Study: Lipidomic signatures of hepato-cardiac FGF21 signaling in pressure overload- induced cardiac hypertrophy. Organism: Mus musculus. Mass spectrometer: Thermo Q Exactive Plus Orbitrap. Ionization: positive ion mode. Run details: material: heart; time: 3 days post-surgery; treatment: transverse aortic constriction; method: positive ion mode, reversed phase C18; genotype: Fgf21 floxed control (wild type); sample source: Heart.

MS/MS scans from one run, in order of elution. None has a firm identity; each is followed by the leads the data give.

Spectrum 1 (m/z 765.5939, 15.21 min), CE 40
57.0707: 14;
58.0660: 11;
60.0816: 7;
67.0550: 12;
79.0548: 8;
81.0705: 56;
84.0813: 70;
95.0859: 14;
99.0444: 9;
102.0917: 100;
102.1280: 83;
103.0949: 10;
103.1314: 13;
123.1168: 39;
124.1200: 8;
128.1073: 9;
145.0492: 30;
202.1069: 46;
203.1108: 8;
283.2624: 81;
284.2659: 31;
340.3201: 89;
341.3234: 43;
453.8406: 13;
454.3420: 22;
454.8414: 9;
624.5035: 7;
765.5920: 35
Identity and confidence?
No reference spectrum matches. No confident formula. By mass alone: 123.1168 C9H15+, 102.1280 C6H16N+, 95.0859 C7H11+, 84.0813 C5H10N+, 81.0705 C6H9+, 79.0548 C6H7+, 67.0550 C5H7+, 60.0816 C3H10N+, 58.0660 C3H8N+, 57.0707 C4H9+. Commonly read as 84.0813 (lysine or pipecolate immonium), though other structures fit. The spectrum may be mixed.

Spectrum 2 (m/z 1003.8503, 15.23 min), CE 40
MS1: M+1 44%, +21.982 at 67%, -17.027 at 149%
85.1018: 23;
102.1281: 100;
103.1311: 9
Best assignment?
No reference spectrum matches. No confident formula. By mass alone: 102.1281 C6H16N+, 85.1018 C6H13+.

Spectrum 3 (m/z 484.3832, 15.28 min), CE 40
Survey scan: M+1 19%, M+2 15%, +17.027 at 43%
57.0707: 30 C4H9+;
71.0863: 27 C5H11+;
77.1064: 10;
85.1018: 16 C6H13+;
88.1127: 89;
89.0601: 100 C4H9O2+;
102.1282: 32;
133.0858: 64 C6H13O3+;
141.8206: 9;
177.1119: 15 C8H17O4+;
278.1049: 11;
327.2006: 36 C14H31O8+ loss of C10H23N;
448.2593: 13;
467.3524: 14
Which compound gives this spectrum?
Tentative composition C24H54NO8+. Class: Organooxygen compounds.

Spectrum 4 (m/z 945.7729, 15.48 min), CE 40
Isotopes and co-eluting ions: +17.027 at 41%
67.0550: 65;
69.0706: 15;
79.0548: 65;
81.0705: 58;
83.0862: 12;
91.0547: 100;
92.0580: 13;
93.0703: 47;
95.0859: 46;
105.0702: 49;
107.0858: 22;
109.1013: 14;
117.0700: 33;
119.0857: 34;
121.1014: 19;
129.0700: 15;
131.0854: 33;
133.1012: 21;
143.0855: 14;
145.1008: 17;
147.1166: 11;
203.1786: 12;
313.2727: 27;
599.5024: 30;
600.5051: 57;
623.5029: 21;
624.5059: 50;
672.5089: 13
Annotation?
Tentative composition C61H102NO6+.

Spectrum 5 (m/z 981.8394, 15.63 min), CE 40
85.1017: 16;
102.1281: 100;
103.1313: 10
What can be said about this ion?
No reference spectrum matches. No confident formula. By mass alone: 102.1281 C6H16N+, 85.1017 C6H13+. The spectrum may be mixed.

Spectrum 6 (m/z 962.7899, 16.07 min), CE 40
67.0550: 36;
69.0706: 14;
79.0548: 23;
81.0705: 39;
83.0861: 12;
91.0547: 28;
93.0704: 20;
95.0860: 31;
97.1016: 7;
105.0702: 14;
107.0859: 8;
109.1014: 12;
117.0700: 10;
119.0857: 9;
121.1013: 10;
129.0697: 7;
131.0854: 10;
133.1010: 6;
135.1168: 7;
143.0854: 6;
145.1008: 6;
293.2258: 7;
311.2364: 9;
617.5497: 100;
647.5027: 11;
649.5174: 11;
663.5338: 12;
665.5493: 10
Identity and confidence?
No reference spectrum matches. No confident formula. By mass alone: 145.1008 C11H13+, 143.0854 C11H11+, 135.1168 C10H15+, 133.1010 C10H13+, 131.0854 C10H11+, 129.0697 C10H9+, 121.1013 C9H13+, 119.0857 C9H11+, 117.0700 C9H9+, 109.1014 C8H13+, 107.0859 C8H11+, 105.0702 C8H9+, 97.1016 C7H13+, 95.0860 C7H11+, 93.0704 C7H9+, 91.0547 C7H7+, 83.0861 C6H11+, 81.0705 C6H9+, 79.0548 C6H7+, 69.0706 C5H9+, 67.0550 C5H7+. Commonly read as 91.0547 (benzyl or tropylium), though other structures fit. The spectrum may be mixed.

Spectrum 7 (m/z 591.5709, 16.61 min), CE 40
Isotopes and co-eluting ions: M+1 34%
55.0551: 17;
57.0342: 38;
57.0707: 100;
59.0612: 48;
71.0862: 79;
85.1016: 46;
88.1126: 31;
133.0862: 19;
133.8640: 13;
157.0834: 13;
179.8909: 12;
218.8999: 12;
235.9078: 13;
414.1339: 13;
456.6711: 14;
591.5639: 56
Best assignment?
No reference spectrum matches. No confident formula. By mass alone: 88.1126 C5H14N+, 85.1016 C6H13+, 71.0862 C5H11+, 59.0612 C2H7N2+, 57.0707 C4H9+, 57.0342 C3H5O+, 55.0551 C4H7+.

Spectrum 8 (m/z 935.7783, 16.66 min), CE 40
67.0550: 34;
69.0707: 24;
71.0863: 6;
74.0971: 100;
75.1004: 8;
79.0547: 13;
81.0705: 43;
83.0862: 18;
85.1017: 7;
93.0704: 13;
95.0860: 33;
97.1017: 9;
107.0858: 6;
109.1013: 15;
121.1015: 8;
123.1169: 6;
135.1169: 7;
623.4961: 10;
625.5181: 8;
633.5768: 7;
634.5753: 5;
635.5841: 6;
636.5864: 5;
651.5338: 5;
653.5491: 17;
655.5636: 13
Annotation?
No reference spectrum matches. No confident formula. By mass alone: 135.1169 C10H15+, 123.1169 C9H15+, 121.1015 C9H13+, 109.1013 C8H13+, 107.0858 C8H11+, 97.1017 C7H13+, 95.0860 C7H11+, 93.0704 C7H9+, 85.1017 C6H13+, 83.0862 C6H11+, 81.0705 C6H9+, 79.0547 C6H7+, 74.0971 C4H12N+, 71.0863 C5H11+, 69.0707 C5H9+, 67.0550 C5H7+. The spectrum may be mixed.

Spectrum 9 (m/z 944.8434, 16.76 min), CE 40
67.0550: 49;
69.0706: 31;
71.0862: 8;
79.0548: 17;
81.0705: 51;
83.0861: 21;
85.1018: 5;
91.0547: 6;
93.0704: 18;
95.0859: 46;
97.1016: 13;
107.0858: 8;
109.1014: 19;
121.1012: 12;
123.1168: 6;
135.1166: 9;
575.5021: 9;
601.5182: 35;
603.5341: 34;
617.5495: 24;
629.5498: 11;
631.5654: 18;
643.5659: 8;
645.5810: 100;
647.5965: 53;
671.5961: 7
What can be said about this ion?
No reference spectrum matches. No confident formula. By mass alone: 135.1166 C10H15+, 123.1168 C9H15+, 121.1012 C9H13+, 109.1014 C8H13+, 107.0858 C8H11+, 97.1016 C7H13+, 95.0859 C7H11+, 93.0704 C7H9+, 91.0547 C7H7+, 83.0861 C6H11+, 81.0705 C6H9+, 79.0548 C6H7+, 71.0862 C5H11+, 69.0706 C5H9+, 67.0550 C5H7+. The spectrum may be mixed.

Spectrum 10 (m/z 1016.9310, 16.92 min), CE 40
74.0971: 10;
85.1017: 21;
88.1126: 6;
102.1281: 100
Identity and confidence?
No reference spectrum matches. No confident formula. By mass alone: 102.1281 C6H16N+, 88.1126 C5H14N+, 85.1017 C6H13+, 74.0971 C4H12N+. The spectrum may be mixed.

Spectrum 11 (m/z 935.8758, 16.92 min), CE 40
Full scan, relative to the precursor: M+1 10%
67.0550: 87 C5H7+;
68.0581: 17;
69.0705: 53 C5H9+;
71.0861: 36 C5H11+;
79.0548: 30 C6H7+;
81.0705: 100 C6H9+;
82.0736: 27;
83.0861: 46 C6H11+;
85.1017: 22 C6H13+;
93.0701: 18 C7H9+;
95.0859: 62 C7H11+;
96.0893: 31;
97.1014: 24 C7H13+;
109.1013: 26 C8H13+;
577.5097: 40 C36H67NO4+•;
578.5094: 22;
590.5980: 17;
604.5344: 34;
605.5416: 67 C38H71NO4+•;
606.5441: 45 C38H72NO4+;
632.5716: 17;
633.5713: 34 C40H75NO4+•;
634.5773: 69 C40H76NO4+;
635.5883: 69;
636.5950: 82 C40H78NO4+;
637.6044: 38;
638.6091: 53 C40H80NO4+;
661.5984: 27
Identity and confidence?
Tentative composition C58H115N2O6+. Another ion of the same compound would help confirm this.

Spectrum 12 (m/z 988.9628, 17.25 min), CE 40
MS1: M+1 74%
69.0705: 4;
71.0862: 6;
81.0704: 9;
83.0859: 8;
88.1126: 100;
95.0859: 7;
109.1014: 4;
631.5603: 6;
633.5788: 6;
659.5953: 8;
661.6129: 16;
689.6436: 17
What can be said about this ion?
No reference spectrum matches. No confident formula. By mass alone: 95.0859 C7H11+, 88.1126 C5H14N+, 83.0859 C6H11+, 81.0704 C6H9+, 71.0862 C5H11+.

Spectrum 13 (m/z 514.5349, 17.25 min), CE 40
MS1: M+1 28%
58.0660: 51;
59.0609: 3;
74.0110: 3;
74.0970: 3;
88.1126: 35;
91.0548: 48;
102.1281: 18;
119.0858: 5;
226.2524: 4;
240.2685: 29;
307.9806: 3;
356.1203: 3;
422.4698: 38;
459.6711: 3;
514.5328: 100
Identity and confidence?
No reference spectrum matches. No confident formula. By mass alone: 119.0858 C9H11+, 102.1281 C6H16N+, 91.0548 C7H7+, 88.1126 C5H14N+, 74.0970 C4H12N+, 59.0609 C2H7N2+, 58.0660 C3H8N+. Commonly read as 91.0548 (benzyl or tropylium), though other structures fit.
